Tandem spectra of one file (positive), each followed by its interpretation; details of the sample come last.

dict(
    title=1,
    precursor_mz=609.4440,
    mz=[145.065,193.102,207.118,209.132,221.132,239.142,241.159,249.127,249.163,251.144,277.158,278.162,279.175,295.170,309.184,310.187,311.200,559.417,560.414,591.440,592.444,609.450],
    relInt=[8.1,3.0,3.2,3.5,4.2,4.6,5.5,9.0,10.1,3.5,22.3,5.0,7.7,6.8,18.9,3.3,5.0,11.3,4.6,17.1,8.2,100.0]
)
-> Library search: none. No confident formula. It comes off at 7.2 min.

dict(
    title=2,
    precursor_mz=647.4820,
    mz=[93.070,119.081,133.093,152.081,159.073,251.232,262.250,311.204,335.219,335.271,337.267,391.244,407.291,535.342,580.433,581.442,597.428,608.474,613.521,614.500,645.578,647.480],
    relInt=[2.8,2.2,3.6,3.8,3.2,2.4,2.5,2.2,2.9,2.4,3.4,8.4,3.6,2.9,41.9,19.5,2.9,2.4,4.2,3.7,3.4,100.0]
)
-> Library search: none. No confident formula. By mass alone: 119.081 C4H11N2O2+, 93.070 C7H9+. It comes off at 7.3 min.

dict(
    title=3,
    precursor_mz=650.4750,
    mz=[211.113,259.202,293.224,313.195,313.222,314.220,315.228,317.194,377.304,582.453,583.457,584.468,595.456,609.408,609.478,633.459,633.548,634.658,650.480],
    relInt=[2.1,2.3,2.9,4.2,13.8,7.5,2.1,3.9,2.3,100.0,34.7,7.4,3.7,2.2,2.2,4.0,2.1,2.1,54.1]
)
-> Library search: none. Candidate ion formulas, none certain: C36H64N3O7+ (74% of fragment height). It comes off at 7.1 min.

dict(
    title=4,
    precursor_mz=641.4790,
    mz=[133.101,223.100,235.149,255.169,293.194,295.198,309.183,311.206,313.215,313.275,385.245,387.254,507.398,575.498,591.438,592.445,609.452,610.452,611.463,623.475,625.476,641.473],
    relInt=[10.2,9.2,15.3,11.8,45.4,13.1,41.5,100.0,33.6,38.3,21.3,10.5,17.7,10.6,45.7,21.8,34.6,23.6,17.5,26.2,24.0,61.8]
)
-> Composition C40H65O6+; not identified further. This scan alone may not settle the call. It comes off at 7.4 min.

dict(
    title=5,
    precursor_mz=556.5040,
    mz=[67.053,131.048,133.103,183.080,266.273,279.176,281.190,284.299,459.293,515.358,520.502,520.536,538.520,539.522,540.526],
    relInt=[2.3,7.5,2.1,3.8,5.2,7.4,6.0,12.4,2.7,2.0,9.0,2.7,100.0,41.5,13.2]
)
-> Likely inorganic or metal-containing ion. It comes off at 7.3 min.

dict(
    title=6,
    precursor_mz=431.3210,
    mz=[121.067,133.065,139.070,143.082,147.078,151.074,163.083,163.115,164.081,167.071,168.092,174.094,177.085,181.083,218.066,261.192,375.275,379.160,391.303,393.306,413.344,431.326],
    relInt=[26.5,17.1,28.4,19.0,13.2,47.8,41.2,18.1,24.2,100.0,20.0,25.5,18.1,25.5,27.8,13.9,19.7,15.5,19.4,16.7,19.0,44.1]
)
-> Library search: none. No confident formula. By mass alone: 167.071 C9H11O3+, 143.082 C6H11N2O2+. It comes off at 7.7 min.

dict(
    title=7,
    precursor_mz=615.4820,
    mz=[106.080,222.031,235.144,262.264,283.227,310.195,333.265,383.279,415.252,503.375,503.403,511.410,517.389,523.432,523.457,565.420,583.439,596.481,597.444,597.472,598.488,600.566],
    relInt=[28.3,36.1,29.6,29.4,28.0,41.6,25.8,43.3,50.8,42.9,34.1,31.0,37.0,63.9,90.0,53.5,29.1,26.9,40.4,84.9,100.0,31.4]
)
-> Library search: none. No confident formula. Losses from the precursor: H2O to 597.472. It comes off at 7.3 min.

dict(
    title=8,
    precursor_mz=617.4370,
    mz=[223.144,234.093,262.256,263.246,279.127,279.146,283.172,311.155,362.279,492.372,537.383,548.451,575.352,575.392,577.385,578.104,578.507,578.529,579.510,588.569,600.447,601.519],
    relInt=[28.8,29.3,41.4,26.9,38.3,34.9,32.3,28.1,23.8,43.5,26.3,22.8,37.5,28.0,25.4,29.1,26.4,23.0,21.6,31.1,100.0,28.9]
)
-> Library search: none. No confident formula. Losses from the precursor: C3H6 to 575.392. It comes off at 7.3 min.

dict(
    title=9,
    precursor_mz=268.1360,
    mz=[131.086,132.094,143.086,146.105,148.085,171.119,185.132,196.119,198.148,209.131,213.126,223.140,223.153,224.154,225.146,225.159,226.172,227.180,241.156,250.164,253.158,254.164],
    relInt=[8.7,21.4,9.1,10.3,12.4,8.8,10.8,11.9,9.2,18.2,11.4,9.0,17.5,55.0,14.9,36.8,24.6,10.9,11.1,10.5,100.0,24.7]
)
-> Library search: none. No confident formula. By mass alone: 131.086 C10H11+. It comes off at 7.5 min.

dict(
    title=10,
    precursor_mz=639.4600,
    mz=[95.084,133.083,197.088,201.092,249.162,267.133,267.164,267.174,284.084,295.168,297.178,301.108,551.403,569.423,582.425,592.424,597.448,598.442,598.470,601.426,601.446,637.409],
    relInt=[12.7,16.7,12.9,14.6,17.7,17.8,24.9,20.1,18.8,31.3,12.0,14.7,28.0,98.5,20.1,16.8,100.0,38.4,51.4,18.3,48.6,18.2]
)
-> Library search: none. No confident formula. Losses from the precursor: C2H2O to 597.448. It comes off at 7.1 min.

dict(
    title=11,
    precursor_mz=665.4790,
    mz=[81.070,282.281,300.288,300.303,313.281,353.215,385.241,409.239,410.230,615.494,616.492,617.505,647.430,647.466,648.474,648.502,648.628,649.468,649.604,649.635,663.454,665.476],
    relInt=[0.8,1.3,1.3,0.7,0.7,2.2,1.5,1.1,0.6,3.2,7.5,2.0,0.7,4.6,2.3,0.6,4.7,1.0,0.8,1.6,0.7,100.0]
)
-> Best ion formula, uncertain: C42H65O6+. It comes off at 7.5 min.

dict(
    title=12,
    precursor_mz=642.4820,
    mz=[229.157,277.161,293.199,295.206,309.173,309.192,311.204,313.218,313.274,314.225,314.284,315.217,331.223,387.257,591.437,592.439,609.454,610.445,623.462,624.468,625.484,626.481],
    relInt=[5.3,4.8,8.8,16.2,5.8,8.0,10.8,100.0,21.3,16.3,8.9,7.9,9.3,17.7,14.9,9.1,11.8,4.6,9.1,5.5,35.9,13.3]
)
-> Best ion formula, uncertain: C40H65O6+. The selected precursor is its M+1 isotope peak. It comes off at 7.5 min.

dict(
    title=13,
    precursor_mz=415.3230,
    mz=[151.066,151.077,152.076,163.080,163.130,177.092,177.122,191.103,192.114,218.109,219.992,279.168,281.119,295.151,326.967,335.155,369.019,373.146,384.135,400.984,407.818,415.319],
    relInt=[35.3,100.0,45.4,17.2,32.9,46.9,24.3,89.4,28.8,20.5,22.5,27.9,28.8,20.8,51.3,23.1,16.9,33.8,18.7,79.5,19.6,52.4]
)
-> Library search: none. No confident formula. It comes off at 7.6 min.

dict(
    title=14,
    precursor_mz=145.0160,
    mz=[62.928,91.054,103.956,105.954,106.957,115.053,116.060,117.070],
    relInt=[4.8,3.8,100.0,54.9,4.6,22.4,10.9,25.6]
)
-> Likely inorganic or metal-containing ion. It comes off at 7.6 min.

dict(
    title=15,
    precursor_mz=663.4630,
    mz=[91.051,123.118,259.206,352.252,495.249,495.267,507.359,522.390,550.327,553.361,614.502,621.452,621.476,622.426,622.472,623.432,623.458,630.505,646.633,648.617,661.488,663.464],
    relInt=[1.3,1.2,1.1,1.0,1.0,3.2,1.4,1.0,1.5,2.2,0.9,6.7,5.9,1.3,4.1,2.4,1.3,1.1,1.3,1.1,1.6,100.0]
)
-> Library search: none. No confident formula. Losses from the precursor: C2H2O to 621.452. By mass alone: 123.118 C9H15+. It comes off at 7.2 min.

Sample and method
Organism: Lecanicillium psalliotae
Acquired on: Xevo TQ MS
Strain: H35
Medium: coffee
Project: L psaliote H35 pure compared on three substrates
